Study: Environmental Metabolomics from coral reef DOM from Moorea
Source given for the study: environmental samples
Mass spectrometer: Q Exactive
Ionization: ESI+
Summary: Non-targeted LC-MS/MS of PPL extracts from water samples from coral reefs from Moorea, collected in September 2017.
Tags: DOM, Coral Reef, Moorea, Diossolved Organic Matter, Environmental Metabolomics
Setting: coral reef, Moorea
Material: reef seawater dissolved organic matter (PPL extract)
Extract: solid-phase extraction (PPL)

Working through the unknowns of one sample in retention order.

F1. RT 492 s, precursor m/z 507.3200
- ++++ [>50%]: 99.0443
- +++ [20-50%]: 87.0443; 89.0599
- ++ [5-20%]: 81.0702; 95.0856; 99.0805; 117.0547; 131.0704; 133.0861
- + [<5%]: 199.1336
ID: Low-mass fragments fit 131.0704 C6H11O3+, 117.0547 C5H9O3+, 99.0805 C6H11O+, 99.0443 C5H7O2+, 95.0856 C7H11+, 89.0599 C4H9O2+, 87.0443 C4H7O2+, 81.0702 C6H9+.

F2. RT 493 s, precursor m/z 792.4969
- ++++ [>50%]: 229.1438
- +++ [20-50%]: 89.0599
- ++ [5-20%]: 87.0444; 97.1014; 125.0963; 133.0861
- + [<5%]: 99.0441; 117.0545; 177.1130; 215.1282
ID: C36H74NO17+; most likely C36H70O17 as [M+NH4]+. No structure assigned.
Annotated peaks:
229.1438 C12H21O4+
125.0963 C8H13O+
99.0441 C5H7O2+
97.1014 C7H13+
89.0599 C4H9O2+
87.0444 C4H7O2+
Chance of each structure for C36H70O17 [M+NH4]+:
COC(=O)CCCCCCCC(=O)OCCOCCOCCOCCOCCOCCOCCOCCOCCOCCOCCOCCOCCO (in silico): 13%
O=C(O)CCCCCCCCC(=O)OCCOCCOCCOCCOCCOCCOCCOCCOCCOCCOCCOCCOCCO (in silico): 3%
other: 84%

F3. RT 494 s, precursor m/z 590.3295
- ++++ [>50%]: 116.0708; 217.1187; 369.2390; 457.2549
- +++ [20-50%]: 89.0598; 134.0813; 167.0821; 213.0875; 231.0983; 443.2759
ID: Low-mass fragments fit 167.0821 C8H11N2O2+, 134.0813 C5H12NO3+, 116.0708 C5H10NO2+, 89.0598 C4H9O2+. Candidate ion formulas, none certain: C27H48N3O11+ (100% of fragment height).

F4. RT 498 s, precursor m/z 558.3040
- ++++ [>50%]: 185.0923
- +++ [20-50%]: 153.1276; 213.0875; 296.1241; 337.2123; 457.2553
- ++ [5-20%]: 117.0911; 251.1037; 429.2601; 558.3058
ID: Best ion formula, uncertain: C26H44N3O10+.
Annotated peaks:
558.3058 C26H44N3O10+ precursor
457.2553 C22H37N2O8+
429.2601 C21H37N2O7+
337.2123 C18H29N2O4+
296.1241 C13H18N3O5+
251.1037 C12H15N2O4+
213.0875 C9H13N2O4+
185.0923 C8H13N2O3+
153.1276 C10H17O+
117.0911 C6H13O2+

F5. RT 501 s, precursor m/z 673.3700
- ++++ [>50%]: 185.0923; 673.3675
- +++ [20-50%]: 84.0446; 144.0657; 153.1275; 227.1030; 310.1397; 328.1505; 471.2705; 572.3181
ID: Low-mass fragments fit 153.1275 C10H17O+, 144.0657 C6H10NO3+, 84.0446 C4H6NO+.

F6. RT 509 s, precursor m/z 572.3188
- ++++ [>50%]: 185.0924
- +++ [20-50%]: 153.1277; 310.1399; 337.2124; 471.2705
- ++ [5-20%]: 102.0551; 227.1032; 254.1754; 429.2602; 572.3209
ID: Candidate ion formulas, none certain: C27H46N3O10+ (100% of fragment height). The first would be C27H45N3O10 as [M+H]+. If C27H46N3O10+: peaks explained: 471.2705 C23H39N2O8+, 429.2602 C21H37N2O7+, 337.2124 C18H29N2O4+, 310.1399 C14H20N3O5+, 254.1754 C14H24NO3+, 227.1032 C10H15N2O4+, 185.0924 C8H13N2O3+, 153.1277 C10H17O+, 102.0551 C4H8NO2+.

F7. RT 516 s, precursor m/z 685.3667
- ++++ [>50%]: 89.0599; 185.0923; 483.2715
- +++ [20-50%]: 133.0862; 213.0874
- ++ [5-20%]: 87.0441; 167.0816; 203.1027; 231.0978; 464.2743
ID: Low-mass fragments fit 167.0816 C8H11N2O2+, 89.0599 C4H9O2+, 87.0441 C4H7O2+.

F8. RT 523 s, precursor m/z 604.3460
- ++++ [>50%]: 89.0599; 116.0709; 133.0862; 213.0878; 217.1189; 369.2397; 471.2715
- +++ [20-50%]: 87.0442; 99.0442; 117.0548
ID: Low-mass fragments fit 117.0548 C5H9O3+, 116.0709 C5H10NO2+, 99.0442 C5H7O2+, 89.0599 C4H9O2+, 87.0442 C4H7O2+. Candidate ion formulas, none certain: C29H54N3O6S2+ (94% of fragment height).

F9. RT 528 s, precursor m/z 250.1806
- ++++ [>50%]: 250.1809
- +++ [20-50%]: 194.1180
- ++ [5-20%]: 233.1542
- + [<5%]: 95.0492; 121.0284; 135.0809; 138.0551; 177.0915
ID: Tentatively 3,5-ditert-butyl-4-hydroxybenzamide, CC(C)(C)c1cc(C(N)=O)cc(C(C)(C)C)c1O (C15H23NO2, [M+H]+). Likely class: Benzene and substituted derivatives.
Annotated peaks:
250.1809 C15H24NO2+ precursor
233.1542 C15H21O2+
194.1180 C11H16NO2+
177.0915 C11H13O2+
138.0551 C7H8NO2+
Chance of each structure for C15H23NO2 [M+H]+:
3,5-ditert-butyl-4-hydroxybenzamide, CC(C)(C)c1cc(C(N)=O)cc(C(C)(C)C)c1O: 60%
2,3-ditert-butyl-4-hydroxybenzamide, CC(C)(C)c1c(O)ccc(C(N)=O)c1C(C)(C)C: 4%
other: 36%

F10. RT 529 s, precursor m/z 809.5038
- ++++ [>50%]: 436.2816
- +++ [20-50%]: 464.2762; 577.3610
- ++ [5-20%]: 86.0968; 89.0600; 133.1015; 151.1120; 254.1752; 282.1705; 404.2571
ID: Low-mass fragments fit 151.1120 C10H15O+, 89.0600 C4H9O2+, 86.0968 C5H12N+.

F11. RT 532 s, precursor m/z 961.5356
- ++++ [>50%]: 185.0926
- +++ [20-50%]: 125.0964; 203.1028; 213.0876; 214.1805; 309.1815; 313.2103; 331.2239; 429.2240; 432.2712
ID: Low-mass fragments fit 125.0964 C8H13O+.

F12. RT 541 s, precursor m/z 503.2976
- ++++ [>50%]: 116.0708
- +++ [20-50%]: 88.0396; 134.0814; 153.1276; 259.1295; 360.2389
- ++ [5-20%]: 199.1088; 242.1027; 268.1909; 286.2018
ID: Low-mass fragments fit 153.1276 C10H17O+, 134.0814 C5H12NO3+, 116.0708 C5H10NO2+, 88.0396 C3H6NO2+.

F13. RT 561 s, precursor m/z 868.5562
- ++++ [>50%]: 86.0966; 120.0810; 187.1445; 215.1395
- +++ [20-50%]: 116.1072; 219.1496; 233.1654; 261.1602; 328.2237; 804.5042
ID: Low-mass fragments fit 120.0810 C8H10N+, 116.1072 C6H14NO+, 86.0966 C5H12N+.

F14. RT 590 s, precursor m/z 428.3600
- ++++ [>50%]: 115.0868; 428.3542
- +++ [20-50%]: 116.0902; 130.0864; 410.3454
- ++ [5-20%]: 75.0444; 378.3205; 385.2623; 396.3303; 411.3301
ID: Low-mass fragments fit 130.0864 C6H12NO2+, 115.0868 C5H11N2O+, 75.0444 C3H7O2+.

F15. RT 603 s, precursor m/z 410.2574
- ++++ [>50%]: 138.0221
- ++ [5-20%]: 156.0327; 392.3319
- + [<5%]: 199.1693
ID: C19H40NO6S+; most likely C19H39NO6S as [M+H]+. No structure assigned. A better scan would help confirm this.
Annotated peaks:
156.0327 C3H10NO4S+
138.0221 C3H8NO3S+

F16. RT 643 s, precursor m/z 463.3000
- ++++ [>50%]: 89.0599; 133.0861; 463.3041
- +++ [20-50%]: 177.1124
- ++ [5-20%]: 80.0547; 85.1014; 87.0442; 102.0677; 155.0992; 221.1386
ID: Low-mass fragments fit 89.0599 C4H9O2+, 87.0442 C4H7O2+, 85.1014 C6H13+.

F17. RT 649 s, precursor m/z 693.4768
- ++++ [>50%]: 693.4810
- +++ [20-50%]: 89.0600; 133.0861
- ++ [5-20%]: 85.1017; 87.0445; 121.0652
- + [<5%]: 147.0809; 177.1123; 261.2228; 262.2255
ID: C34H70NaO12+; most likely C34H70O12 as [M+Na]+. No structure assigned. Likely class: Organooxygen compounds. This ion alone may not settle the call.
Annotated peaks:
693.4810 C34H70NaO12+ precursor
177.1123 C8H17O4+
147.0809 C10H11O+
121.0652 C8H9O+
89.0600 C4H9O2+
87.0445 C4H7O2+
85.1017 C6H13+

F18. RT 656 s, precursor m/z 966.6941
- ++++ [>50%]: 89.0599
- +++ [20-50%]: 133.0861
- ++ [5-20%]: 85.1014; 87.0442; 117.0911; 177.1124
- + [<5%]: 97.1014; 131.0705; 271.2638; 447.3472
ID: [M+NH4]+ of C47H96O18; a weak lead is CCCCCCCCCCCCCOCCOCCOCCOCCOCCOCCOCCOCCOCCOCCOCCOCCOCCOCCOCCOCCOCCO or something close to it.
Annotated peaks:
177.1124 C8H17O4+
131.0705 C6H11O3+
117.0911 C6H13O2+
89.0599 C4H9O2+
87.0442 C4H7O2+
85.1014 C6H13+
Chance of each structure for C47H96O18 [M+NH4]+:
CCCCCCCCCCCCCOCCOCCOCCOCCOCCOCCOCCOCCOCCOCCOCCOCCOCCOCCOCCOCCOCCO: 30%
CC(C)CCCCCCCCCCOCCOCCOCCOCCOCCOCCOCCOCCOCCOCCOCCOCCOCCOCCOCCOCCOCCO: 11%
other: 59%

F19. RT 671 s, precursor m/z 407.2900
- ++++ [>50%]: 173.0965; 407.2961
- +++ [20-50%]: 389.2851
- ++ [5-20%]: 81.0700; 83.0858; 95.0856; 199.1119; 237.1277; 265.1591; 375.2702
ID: Low-mass fragments fit 95.0856 C7H11+, 83.0858 C6H11+, 81.0700 C6H9+.

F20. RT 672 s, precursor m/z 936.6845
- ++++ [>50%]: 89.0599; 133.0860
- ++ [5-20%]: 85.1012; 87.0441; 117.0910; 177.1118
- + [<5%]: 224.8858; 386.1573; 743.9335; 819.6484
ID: [M+NH4]+ of C46H94O17; a weak lead is CCCCCCCCCCCCCCOCCOCCOCCOCCOCCOCCOCCOCCOCCOCCOCCOCCOCCOCCOCCOCCO or something close to it. Likely class: Organooxygen compounds.
Annotated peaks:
177.1118 C8H17O4+
117.0910 C6H13O2+
89.0599 C4H9O2+
87.0441 C4H7O2+
85.1012 C6H13+
Chance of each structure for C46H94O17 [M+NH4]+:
CCCCCCCCCCCCCCOCCOCCOCCOCCOCCOCCOCCOCCOCCOCCOCCOCCOCCOCCOCCOCCO: 41%
other: 59%

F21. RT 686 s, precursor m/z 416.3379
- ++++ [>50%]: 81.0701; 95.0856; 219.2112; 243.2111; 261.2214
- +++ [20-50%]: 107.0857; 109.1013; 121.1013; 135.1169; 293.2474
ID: Best ion formula, uncertain: C23H46NO5+. This ion alone may not settle the call.
Annotated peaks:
219.2112 C16H27+
135.1169 C10H15+
121.1013 C9H13+
109.1013 C8H13+
107.0857 C8H11+
95.0856 C7H11+
81.0701 C6H9+

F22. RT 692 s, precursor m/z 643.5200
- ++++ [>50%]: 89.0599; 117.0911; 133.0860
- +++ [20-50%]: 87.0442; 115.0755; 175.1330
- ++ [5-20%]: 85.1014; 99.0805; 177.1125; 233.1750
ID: C33H72NO10+; most likely C33H68O10 as [M+NH4]+. No structure assigned. Likely class: Organooxygen compounds. What was isolated is the M+1 isotope of that ion.

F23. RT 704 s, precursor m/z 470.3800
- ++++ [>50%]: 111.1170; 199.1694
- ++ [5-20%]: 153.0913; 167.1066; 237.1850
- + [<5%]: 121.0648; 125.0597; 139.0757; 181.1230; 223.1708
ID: Low-mass fragments fit 153.0913 C9H13O2+, 111.1170 C8H15+.

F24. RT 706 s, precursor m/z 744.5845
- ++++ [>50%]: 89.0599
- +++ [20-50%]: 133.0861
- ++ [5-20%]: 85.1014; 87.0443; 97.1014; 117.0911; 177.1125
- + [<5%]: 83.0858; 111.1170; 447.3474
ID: [M+NH4]+ of C38H78O12; a weak lead is CCCCCCCCCCCCCCCCOCCOCCOCCOCCOCCOCCOCCOCCOCCOCCOCCO or something close to it. Likely class: Organooxygen compounds.
Annotated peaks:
177.1125 C8H17O4+
117.0911 C6H13O2+
97.1014 C7H13+
89.0599 C4H9O2+
87.0443 C4H7O2+
85.1014 C6H13+
83.0858 C6H11+
Chance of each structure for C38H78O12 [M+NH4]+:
CCCCCCCCCCCCCCCCOCCOCCOCCOCCOCCOCCOCCOCCOCCOCCOCCO: 63%
other: 37%

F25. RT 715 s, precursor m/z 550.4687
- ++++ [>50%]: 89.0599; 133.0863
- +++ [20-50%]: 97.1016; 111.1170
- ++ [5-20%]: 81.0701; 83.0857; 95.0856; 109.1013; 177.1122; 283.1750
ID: [M+NH4]+ of C30H60O7; a weak lead is CCCCCCCCC=CCCCCCCCCOCCOCCOCCOCCOCCOCCO or something close to it. Likely class: Organooxygen compounds.
Annotated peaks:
283.1750 C12H27O7+
111.1170 C8H15+
109.1013 C8H13+
97.1016 C7H13+
95.0856 C7H11+
83.0857 C6H11+
81.0701 C6H9+
Chance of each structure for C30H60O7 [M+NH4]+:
CCCCCCCCC=CCCCCCCCCOCCOCCOCCOCCOCCOCCO: 57%
other: 43%

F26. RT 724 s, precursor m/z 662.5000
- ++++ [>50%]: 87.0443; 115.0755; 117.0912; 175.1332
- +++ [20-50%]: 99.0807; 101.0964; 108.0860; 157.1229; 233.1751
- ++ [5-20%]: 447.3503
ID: Candidate ion formulas, none certain: C39H68NO7+ (81% of fragment height). The first would be C39H67NO7 as [M+H]+. If C39H68NO7+: fragment formulas: 233.1751 C12H25O4+, 175.1332 C9H19O3+, 157.1229 C9H17O2+, 117.0912 C6H13O2+, 115.0755 C6H11O2+, 101.0964 C6H13O+, 99.0807 C6H11O+, 87.0443 C4H7O2+.

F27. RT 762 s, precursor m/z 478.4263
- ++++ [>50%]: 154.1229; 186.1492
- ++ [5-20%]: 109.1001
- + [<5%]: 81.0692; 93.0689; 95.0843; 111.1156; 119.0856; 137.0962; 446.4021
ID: C30H56NO3+; most likely C30H55NO3 as [M+H]+. No structure assigned.
Annotated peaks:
186.1492 C10H20NO2+
154.1229 C9H16NO+
Chance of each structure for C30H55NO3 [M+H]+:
CCCCCCCCC=CCCCCCCCCCC(=O)NCC1(CC(=O)OC)CCCCC1 (in silico): 14%
other: 86%
